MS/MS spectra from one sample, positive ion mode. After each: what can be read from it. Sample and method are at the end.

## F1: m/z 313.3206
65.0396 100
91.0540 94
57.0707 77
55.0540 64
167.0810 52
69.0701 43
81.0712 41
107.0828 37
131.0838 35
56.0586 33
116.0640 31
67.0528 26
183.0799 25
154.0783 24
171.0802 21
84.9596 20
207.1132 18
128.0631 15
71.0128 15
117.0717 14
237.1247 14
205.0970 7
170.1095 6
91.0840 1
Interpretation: Fragments with one fitting formula: 91.0540 C7H7+, 71.0128 C3H3O2+, 69.0701 C5H9+, 57.0707 C4H9+, 55.0540 C4H7+. Often a marker: 91.0540 (benzyl or tropylium); isomers are possible. Formula: undetermined. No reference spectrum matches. Elutes at 786 s.

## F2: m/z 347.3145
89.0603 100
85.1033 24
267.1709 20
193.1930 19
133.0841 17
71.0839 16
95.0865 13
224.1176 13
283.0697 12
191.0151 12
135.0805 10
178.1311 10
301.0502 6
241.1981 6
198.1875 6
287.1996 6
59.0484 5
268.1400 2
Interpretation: C20H43O4+; most likely C20H42O4 as [M+H]+. No structure assigned. Some main peaks are unassigned, so the spectrum may be mixed. Elutes at 781 s.

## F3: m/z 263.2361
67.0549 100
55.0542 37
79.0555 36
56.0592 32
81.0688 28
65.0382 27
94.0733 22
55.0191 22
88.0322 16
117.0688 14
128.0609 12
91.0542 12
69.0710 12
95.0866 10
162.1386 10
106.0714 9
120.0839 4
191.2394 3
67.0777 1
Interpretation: C18H31O+; most likely C18H30O as [M+H]+. No structure assigned. Elutes at 783 s.

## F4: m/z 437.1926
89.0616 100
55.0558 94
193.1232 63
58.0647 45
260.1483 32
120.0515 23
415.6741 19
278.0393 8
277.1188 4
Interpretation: Tentative composition C24H30NaO6+. A better scan would help confirm this. Some main peaks are unassigned, so the spectrum may be mixed. Elutes at 786 s.

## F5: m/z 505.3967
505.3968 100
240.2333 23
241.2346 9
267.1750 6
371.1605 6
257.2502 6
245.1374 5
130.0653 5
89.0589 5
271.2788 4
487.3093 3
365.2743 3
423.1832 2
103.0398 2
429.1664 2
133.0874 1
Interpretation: Fragments with one fitting formula: 130.0653 C9H8N+, 103.0398 C4H7O3+. Often a marker: 130.0653 (indole methylene); isomers are possible. Formula: undetermined. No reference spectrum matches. Elutes at 784 s.

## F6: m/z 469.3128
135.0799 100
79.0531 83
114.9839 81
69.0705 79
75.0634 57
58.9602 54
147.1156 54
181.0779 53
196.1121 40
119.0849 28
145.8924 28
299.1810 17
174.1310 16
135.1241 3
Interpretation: Composition C24H46NaO7+; not identified further. Another ion of the same compound would help confirm this. Elutes at 783 s.

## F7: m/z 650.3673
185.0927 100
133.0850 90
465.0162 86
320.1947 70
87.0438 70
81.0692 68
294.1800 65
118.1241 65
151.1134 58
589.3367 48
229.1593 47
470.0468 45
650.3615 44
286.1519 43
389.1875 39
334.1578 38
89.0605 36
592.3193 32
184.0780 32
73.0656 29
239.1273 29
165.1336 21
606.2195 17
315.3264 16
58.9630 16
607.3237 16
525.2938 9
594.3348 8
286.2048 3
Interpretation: Fragments with one fitting formula: 89.0605 C4H9O2+, 87.0438 C4H7O2+, 73.0656 C4H9O+. Often a marker: 89.0605 (polyethylene glycol unit); isomers are possible. Formula: undetermined. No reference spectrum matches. Elutes at 786 s.

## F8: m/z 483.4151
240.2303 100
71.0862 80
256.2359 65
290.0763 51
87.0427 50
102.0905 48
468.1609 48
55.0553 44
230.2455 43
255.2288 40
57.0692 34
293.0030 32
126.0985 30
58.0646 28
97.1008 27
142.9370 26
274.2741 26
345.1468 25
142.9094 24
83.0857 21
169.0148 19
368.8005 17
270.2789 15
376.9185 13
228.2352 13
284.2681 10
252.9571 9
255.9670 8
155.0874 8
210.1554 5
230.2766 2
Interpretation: Fragments with one fitting formula: 97.1008 C7H13+, 83.0857 C6H11+, 71.0862 C5H11+, 58.0646 C3H8N+. Formula: undetermined. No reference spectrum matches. Elutes at 787 s.

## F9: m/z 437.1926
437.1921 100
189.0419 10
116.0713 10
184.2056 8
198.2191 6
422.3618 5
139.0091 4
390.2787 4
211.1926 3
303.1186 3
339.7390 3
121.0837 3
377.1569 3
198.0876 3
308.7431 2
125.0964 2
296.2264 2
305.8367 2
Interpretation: Tentative composition C24H30NaO6+. A better scan would help confirm this. Elutes at 786 s.

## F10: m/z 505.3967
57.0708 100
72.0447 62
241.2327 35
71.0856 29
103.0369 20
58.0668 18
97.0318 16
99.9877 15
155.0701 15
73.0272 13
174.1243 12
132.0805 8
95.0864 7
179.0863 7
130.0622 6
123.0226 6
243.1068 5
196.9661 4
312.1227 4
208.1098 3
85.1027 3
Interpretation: Fragments with one fitting formula: 132.0805 C9H10N+, 95.0864 C7H11+, 72.0447 C3H6NO+, 71.0856 C5H11+. Formula: undetermined. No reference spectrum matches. Elutes at 785 s.

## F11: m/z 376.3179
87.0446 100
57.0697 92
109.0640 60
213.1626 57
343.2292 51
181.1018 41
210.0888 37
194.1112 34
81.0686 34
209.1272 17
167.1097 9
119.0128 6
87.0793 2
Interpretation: Fragments with one fitting formula: 87.0446 C4H7O2+, 57.0697 C4H9+. Formula: undetermined. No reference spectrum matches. Elutes at 788 s.

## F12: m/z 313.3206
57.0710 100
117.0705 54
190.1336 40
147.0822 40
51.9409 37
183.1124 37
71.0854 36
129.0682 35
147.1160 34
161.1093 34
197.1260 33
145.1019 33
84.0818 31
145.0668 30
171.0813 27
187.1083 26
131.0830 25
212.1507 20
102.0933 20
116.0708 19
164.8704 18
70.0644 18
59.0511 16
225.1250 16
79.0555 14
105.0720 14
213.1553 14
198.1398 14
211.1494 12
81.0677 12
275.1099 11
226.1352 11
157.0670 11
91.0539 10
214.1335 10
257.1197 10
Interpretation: Tentative composition C19H41N2O+. This spectrum alone may not be enough to confirm it. Some main peaks are unassigned, so the spectrum may be mixed. Elutes at 787 s.

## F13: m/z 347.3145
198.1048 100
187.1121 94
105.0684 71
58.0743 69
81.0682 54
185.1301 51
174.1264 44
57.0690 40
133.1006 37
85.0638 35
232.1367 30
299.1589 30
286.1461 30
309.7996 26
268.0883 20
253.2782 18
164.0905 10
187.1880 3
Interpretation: Tentative composition C20H43O4+. A better scan would help confirm this. Some main peaks are unassigned, so the spectrum may be mixed. Elutes at 781 s.

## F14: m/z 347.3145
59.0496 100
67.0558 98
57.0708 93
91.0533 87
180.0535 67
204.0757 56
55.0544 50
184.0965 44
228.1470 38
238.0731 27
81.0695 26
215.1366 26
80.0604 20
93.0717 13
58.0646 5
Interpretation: Tentative composition C20H43O4+. Some main peaks are unassigned, so the spectrum may be mixed. Elutes at 781 s.

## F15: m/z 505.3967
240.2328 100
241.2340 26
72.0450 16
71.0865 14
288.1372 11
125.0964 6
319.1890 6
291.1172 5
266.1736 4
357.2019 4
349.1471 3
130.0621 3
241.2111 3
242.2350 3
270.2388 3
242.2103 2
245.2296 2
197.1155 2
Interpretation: Fragments with one fitting formula: 125.0964 C8H13O+, 72.0450 C3H6NO+. Formula: undetermined. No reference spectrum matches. Elutes at 785 s.

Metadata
Source: Tolypocladium inflatum
Instrument: 6545 Q-TOF LC/MS
Preparation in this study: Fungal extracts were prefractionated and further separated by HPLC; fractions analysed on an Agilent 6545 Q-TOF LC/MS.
Study design: Prefractions and HPLC fractions from four Tolypocladium fungal species were analysed by LC-MS and molecular networking to find peptaibols and related peptides such as tolypocladamide. The runs include methanol blanks and successive fractionation steps of T. inflatum.
Title: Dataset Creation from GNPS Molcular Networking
